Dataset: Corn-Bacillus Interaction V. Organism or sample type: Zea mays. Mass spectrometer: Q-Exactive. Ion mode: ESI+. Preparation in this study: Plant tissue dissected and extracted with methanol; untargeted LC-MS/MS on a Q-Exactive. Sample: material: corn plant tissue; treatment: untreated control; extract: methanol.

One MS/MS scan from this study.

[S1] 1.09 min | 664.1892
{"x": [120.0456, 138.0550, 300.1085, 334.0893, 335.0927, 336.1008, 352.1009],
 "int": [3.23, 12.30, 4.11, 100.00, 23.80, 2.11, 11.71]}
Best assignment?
By mass alone: 138.0550 C7H8NO2+. Ranked ion formulas (unconfirmed): C30H34NO16+ (94% of fragment height).
